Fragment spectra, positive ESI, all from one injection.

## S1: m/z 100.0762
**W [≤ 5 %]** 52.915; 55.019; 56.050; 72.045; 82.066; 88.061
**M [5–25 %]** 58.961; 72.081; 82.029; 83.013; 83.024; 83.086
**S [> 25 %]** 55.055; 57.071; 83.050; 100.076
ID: Ion C5H10NO+, likely [M+H]+ of C5H9NO; structure open. tR 4.5 min.
Peak assignments: 100.076 C5H10NO+ precursor; 83.050 C5H7O+ (loss of NH3); 82.066 C5H8N+ (loss of H2O); 72.081 C4H10N+ (loss of CO); 72.045 C3H6NO+ (loss of C2H4); 57.071 C4H9+ (loss of HNCO); 56.050 C3H6N+ (loss of C2H4O); 55.055 C4H7+ (loss of CH3NO); 55.019 C3H3O+ (loss of C2H7N)

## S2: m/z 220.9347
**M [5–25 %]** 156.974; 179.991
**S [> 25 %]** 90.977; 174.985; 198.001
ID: Reads as inorganic or metal-containing ion. tR 4.4 min.

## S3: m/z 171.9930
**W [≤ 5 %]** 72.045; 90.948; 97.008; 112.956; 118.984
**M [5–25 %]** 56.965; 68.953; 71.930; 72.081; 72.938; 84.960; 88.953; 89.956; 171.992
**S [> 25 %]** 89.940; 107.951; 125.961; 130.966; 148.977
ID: Reads as inorganic or metal-containing ion. tR 4.4 min.

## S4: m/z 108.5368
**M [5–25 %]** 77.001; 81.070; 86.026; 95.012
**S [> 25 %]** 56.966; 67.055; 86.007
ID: No confident match or formula. tR 4.4 min.

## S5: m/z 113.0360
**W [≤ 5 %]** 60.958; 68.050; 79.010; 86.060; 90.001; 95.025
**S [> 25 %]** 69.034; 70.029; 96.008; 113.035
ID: Tentatively Uracil, O=c1cc[nH]c(=O)[nH]1 (C4H4N2O2, [M+H]+). tR 4.4 min.
Peak assignments: 113.035 C4H5N2O2+ precursor; 96.008 C4H2NO2+ (loss of NH3); 95.025 C4H3N2O+ (loss of H2O); 70.029 C3H4NO+ (loss of HNCO)
Possible structures for C4H4N2O2 [M+H]+ (probability): Uracil, O=c1cc[nH]c(=O)[nH]1: 52%; something else: 48%

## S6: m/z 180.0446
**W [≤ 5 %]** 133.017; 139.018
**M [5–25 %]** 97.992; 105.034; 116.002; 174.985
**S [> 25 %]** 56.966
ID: Probably not a sample metabolite as such: calcium adduct ion, CaC6H10N3O+. tR 4.5 min.

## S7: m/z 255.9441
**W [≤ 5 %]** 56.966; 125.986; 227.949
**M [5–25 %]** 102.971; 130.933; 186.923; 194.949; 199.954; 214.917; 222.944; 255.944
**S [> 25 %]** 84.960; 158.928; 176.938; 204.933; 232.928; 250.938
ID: Reads as inorganic or metal-containing ion. tR 4.4 min.

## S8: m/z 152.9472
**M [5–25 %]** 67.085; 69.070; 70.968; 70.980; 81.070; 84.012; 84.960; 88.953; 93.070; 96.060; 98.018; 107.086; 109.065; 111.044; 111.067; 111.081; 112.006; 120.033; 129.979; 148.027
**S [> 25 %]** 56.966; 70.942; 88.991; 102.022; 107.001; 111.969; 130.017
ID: Not annotated. tR 4.4 min.

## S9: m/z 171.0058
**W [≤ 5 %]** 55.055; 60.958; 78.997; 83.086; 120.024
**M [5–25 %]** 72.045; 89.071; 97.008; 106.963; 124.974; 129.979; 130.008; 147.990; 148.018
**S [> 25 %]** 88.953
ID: Unknown. tR 4.4 min.

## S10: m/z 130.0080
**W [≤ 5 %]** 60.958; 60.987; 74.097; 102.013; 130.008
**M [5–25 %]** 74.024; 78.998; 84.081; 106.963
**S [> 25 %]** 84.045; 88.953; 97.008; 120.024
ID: Not annotated. tR 4.4 min.

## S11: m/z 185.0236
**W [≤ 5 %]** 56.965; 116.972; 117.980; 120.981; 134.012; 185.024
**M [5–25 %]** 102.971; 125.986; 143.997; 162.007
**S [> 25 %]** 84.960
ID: Probably not a sample metabolite as such: calcium adduct ion, CaC5H9N2O3+. tR 4.5 min.

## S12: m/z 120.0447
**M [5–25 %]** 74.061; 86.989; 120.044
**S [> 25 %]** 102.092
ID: Best ion formula, uncertain: C7H6NO+. tR 4.4 min.

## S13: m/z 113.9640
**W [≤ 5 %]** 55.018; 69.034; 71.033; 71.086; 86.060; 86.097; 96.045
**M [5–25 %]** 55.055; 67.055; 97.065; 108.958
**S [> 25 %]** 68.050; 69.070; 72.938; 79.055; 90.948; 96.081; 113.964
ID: Probably not a sample metabolite as such: iron adduct ion, FeC2H4NO+. tR 4.3 min.

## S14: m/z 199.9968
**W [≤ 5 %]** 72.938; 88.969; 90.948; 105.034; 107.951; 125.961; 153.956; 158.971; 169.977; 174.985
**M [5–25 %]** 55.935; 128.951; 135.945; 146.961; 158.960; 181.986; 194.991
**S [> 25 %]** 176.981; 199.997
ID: Reads as inorganic or metal-containing ion. tR 4.4 min.

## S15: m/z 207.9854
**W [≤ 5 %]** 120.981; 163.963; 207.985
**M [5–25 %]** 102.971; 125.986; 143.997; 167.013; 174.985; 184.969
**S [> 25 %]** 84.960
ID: Reads as inorganic or metal-containing ion. tR 4.4 min.

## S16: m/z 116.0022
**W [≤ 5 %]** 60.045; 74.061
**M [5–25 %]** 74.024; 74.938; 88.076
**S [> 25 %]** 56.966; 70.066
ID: No confident match or formula. tR 4.5 min.

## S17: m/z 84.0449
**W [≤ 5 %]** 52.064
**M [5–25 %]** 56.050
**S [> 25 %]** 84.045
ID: Ion C4H6NO+, likely [M+H]+ of C4H5NO; structure open. tR 4.3 min.
Peak assignments: 84.045 C4H6NO+ precursor; 56.050 C3H6N+ (loss of CO)

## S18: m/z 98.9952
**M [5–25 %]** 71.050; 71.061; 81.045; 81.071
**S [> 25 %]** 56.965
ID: Reads as inorganic or metal-containing ion. A better scan would help confirm this. tR 4.5 min.

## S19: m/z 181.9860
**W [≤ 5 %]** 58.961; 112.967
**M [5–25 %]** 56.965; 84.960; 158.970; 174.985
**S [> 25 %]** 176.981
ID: Reads as inorganic or metal-containing ion. tR 4.4 min.

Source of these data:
Mass spectrometer: Q Exactive Plus
Sample: state: OK; method: C18 reverse phase, positive mode, Q Exactive Plus; setting: city: Wellston; extract: methanol/dichloromethane/ethyl acetate/acetonitrile 1:1:1:1; material: backyard soil
Dataset: Universtiy of Oklahoma USA soils 2019
Accession: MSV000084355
